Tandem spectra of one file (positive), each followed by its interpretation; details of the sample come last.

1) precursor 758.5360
  184.077	100
  619.608	19
  740.513	18
  620.581	15
  615.459	13
  185.075	12
  109.111	12
  117.098	10
  482.687	10
  87.055	10
  183.961	10
  73.928	10
  324.804	10
  406.799	10
  621.579	10 "C40H77O4+"
  422.157	9 "C17H29NO9P+"
  281.003	9
  580.532	9 "C36H70NO4+"
  183.115	9 "C7H20O3P+"
  560.205	9
  620.625	9
  754.458	9
What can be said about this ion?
Tentative composition C41H77NO9P+. RT 9.4 min.

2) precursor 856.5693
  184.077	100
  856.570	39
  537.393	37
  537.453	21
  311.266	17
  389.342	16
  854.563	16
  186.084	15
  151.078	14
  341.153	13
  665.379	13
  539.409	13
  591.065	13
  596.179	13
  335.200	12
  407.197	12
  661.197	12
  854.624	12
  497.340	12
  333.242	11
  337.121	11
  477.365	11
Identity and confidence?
Tentative composition C46H83NO11P+. RT 9.0 min.

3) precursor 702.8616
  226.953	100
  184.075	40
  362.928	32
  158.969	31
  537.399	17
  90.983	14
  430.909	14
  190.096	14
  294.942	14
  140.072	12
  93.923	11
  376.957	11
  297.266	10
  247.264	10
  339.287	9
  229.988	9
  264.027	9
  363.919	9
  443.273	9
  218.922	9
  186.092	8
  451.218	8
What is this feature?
Probably not a sample metabolite as such: salt cluster ion, C10H6O16F6Na9+. This scan alone may not settle the call. Confidence 0.89. RT 13.2 min.

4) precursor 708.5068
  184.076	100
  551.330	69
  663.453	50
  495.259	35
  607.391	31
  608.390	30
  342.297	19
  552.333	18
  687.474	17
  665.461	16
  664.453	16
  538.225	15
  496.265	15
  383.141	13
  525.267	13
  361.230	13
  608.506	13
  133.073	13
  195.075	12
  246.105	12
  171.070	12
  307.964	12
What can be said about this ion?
Neutral losses: C2H7N to 663.453. No formula scored well. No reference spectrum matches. RT 10.0 min.

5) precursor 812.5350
  184.075	100
  537.391	16 "C28H58O7P+"
  753.473	16
  185.081	13
  798.566	13
  812.543	12 "precursor"
  89.929	10
  339.288	10
  474.840	9
  630.476	9
  195.086	8 "C7H15O6+"
  326.274	8
  159.070	8
  184.023	8 "C5H7NNaO5+"
  186.077	8
  211.209	8
  341.299	8
  437.345	8 "C23H49O7+"
  169.056	8
  538.367	8 "C30H53NO5P+"
  629.470	8
  669.620	8
Identity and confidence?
Tentative composition C42H80NNaO10P+. This scan alone may not settle the call. Confidence 0.69. RT 9.1 min.

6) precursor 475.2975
  251.047	100 "C12H12O4P+"
  307.110	99 "C16H20O4P+"
  363.171	75 "C20H28O4P+"
  308.110	39
  204.069	16
  116.988	15
  279.064	15
  175.022	14
  252.056	14
  262.846	13
  419.239	13
  165.146	13
  364.180	12 "C20H29O4P+•"
  147.119	12
  118.094	12
  153.078	12
  335.313	12
  363.218	12
  433.265	11
  473.347	11
  364.094	11
  385.804	11
Annotation?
Tentative composition C28H44O4P+. Class: Organic phosphoric acids and derivatives. Confidence 0.80. RT 8.6 min.
Ranked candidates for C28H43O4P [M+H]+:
  CC(C)(C)CC(C)(C)c1ccc(OP(=O)(O)Oc2ccc(C(C)(C)CC(C)(C)C)cc2)cc1, p=19%
  bis(2,4-ditert-butylphenyl) hydrogen phosphate, CC(C)(C)c1ccc(OP(=O)(O)Oc2ccc(C(C)(C)C)cc2C(C)(C)C)c(C(C)(C)C)c1, p=12%
  bis(4-tert-butylphenyl) 2-ethylhexyl phosphate, CCCCC(CC)COP(=O)(Oc1ccc(C(C)(C)C)cc1)Oc1ccc(C(C)(C)C)cc1, p=4%
  other, p=65%

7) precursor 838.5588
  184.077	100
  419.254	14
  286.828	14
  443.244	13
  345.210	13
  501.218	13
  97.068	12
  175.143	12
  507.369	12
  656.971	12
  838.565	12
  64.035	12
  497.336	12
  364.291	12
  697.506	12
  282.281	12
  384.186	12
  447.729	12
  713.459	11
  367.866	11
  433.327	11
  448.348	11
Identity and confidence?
Tentative composition C46H81NO10P+. RT 9.6 min.

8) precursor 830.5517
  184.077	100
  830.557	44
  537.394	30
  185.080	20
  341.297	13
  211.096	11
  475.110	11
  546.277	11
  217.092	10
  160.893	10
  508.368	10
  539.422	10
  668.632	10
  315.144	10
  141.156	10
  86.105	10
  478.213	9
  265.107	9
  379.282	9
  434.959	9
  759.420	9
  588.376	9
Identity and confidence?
Tentative composition C44H81NO11P+. RT 8.6 min.

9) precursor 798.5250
  184.076	100
  639.500	30 "C41H67O5+"
  185.083	24 "C12H11NO+•"
  557.411	22 "C35H58O3P+"
  537.397	21
  117.095	18
  293.150	18 "C13H26O5P+"
  339.289	18 "C21H39O3+"
  403.242	18
  682.427	18 "C40H61NO6P+"
  313.267	17
  619.430	17
  79.064	17
  640.493	16
  780.581	16
  795.480	16
  293.205	16
  407.229	16
  187.147	15 "C14H19+"
  327.773	15
  407.254	15 "C20H40O6P+"
  110.074	15
What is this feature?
Tentative composition C43H77NO10P+. Confidence 0.57. RT 9.4 min.

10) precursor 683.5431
  353.265	100 "C19H38NaO4+"
  354.266	18
  351.254	10 "C21H35O4+"
  537.392	8
  327.224	7
  329.154	7
  348.204	7
  349.273	7
  497.401	7
  300.187	6
  478.330	6
  254.135	6
  355.220	6
  627.348	6
  349.136	6
  391.310	6
  276.103	6
  93.077	5
  95.015	5
  498.152	5
  305.052	5
  307.822	5
What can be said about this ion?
Composition C38H76NaO8+; not identified further. This scan alone may not settle the call. Confidence 0.94. RT 8.5 min.

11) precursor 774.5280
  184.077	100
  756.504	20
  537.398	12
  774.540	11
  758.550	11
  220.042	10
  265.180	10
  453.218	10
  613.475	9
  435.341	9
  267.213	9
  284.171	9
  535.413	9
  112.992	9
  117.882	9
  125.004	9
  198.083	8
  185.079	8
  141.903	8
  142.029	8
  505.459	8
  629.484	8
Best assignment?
Tentative composition C41H77NO10P+. RT 8.9 min.

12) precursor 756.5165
  184.076	100
  185.079	21
  187.148	11 "C14H19+"
  756.526	9 "precursor"
  619.544	9
  740.529	9
  171.128	8
  172.060	8 "C7H10NO4+"
  97.073	8
  375.156	8 "C17H28O7P+"
  288.959	7
  421.246	7
  394.220	7
  571.528	7 "C35H71O5+"
  613.559	7
  134.976	6
  324.055	6
  341.305	6 "C21H41O3+"
  740.486	6 "C40H71NO9P+ (loss of CH4)"
  619.594	6
  204.080	6 "C15H10N+"
  321.206	6 "C19H29O4+"
Identity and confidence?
Tentative composition C41H75NO9P+. Class: Glycerophospholipids. Confidence 0.74. RT 9.4 min.

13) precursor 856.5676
  184.076	100
  537.394	21
  856.555	19
  538.397	14
  172.120	10
  144.066	9 "C6H10NO3+"
  854.553	8
  58.926	8
  202.089	8
  339.177	8
  86.105	8
  633.021	8
  187.077	8
  372.152	8
  83.094	8
  459.238	7
  740.582	7
  673.504	7
  343.335	7 "C25H43+"
  669.450	6 "C37H66O8P+"
  385.269	6 "C18H42O6P+"
  770.491	6
Best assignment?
Tentative composition C46H83NO11P+. Confidence 0.75. RT 8.2 min.

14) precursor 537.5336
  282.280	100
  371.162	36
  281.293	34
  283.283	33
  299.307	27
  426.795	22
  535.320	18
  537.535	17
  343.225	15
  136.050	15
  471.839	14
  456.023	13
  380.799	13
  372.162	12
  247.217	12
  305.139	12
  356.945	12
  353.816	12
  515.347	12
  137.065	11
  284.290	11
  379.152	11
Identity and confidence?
Tentative composition C34H69N2O2+. Much of the strong signal is not assigned to this ion. RT 10.7 min.

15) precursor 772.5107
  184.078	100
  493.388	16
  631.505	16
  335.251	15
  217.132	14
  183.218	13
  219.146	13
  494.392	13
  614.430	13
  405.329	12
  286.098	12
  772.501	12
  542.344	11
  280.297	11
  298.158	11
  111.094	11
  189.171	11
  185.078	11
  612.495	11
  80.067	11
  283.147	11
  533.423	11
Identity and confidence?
Tentative composition C41H75NO10P+. RT 9.2 min.

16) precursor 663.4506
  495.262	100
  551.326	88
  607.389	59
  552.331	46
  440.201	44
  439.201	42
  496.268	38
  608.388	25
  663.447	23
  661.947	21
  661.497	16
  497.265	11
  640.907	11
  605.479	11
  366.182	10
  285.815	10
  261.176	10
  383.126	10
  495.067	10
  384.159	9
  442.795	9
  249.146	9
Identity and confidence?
Composition C42H64O4P+; not identified further. This scan alone may not settle the call. RT 10.1 min.

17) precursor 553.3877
  313.180	100 "C20H25O3+"
  314.184	28
  553.390	28 "precursor"
  551.630	18
  550.629	14
  315.178	13
  184.892	10
  263.199	9
  551.362	7
  218.922	7
  75.984	7
  542.722	7
  203.034	6 "C11H7O4+"
  282.077	6
  242.863	6
  148.099	6
  216.933	6
  221.004	6
  133.089	6
  551.687	6
  183.067	6
  225.885	6
Annotation?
Tentatively vitamin e succinate, Cc1c(C)c2c(c(C)c1OC(=O)CCC(=O)O)CCC(C)(CCCC(C)CCCC(C)CCCC(C)C)O2 or a related isomer (C33H54O5, [M+Na]+). This scan alone may not settle the call. Confidence 0.57. RT 11.1 min.
Ranked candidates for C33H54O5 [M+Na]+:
  vitamin e succinate, Cc1c(C)c2c(c(C)c1OC(=O)CCC(=O)O)CCC(C)(CCCC(C)CCCC(C)CCCC(C)C)O2, p=57%
  CC(=O)Oc1c(C)c(C)c2c(c1C)CC(OC(C)=O)C(C)(CCCC(C)CCCC(C)CCCC(C)C)O2, p=3%
  other, p=40%

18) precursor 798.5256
  184.076	100
  519.268	19
  389.303	18 "C25H41O3+"
  538.394	16
  796.519	16
  537.390	14 "C28H58O7P+"
  193.206	14
  476.310	14
  185.079	14
  330.937	13
  339.113	13 "C20H20O3P+"
  137.133	12 "C10H17+"
  282.288	12
  369.201	12 "C16H34O7P+"
  754.458	12
  641.512	12
  735.447	12
  525.095	12
  282.074	11 "C9H17NO7P+"
  282.166	11
  337.953	11
  203.091	11 "C9H15O5+"
What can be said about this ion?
Tentative composition C43H77NO10P+. Class: Glycerophospholipids. Confidence 0.59. RT 8.7 min.

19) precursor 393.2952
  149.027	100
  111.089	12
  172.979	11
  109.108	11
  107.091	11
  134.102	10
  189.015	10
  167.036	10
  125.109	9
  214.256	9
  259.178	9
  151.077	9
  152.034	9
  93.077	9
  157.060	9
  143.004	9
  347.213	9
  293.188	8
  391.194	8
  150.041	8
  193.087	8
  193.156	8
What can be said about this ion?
Composition C22H42NaO4+; not identified further. This scan alone may not settle the call. Much of the strong signal is not assigned to this ion. RT 9.9 min.

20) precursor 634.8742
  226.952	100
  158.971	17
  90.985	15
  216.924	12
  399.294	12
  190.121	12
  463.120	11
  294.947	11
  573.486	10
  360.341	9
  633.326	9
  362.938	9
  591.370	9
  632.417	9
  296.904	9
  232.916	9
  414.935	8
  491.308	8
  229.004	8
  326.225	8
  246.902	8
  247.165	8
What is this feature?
Reads as inorganic or metal-containing ion. This scan alone may not settle the call. Confidence 0.78. RT 13.2 min.

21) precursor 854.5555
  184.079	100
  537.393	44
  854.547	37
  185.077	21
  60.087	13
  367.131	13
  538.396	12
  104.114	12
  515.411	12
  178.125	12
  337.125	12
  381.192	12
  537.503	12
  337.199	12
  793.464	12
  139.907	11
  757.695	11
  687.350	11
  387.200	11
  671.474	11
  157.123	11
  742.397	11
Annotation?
Tentative composition C46H81NO11P+. RT 8.9 min.

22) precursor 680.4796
  551.329	100 "C34H48O4P+"
  607.387	81 "C38H56O4P+ (loss of C4H11N)"
  495.266	62 "C30H40O4P+"
  663.455	54 "C42H64O4P+ (loss of NH3)"
  608.392	30
  664.452	29 "C41H63NO4P+ (loss of CH4)"
  552.329	27
  496.269	23
  665.453	15 "C41H64NO4P+•"
  678.400	13
  553.334	13
  609.403	13 "C38H58O4P+ (loss of C4H9N)"
  677.399	10
  582.166	10
  128.077	9
  439.196	9
  333.023	9
  521.448	8
  323.312	8
  552.402	8
  165.123	8
  284.811	8
Best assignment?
Tentative composition C42H67NO4P+. Class: Organic phosphoric acids and derivatives. Confidence 0.81. RT 10.1 min.

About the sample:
Source: Mus musculus
MS platform: maXis
Run details: extract: ethanol-water (9:1); method: extraction ethanol-water (9:1); C18 positive ESI; genotype: germ free; sex: female; health: healthy
Title: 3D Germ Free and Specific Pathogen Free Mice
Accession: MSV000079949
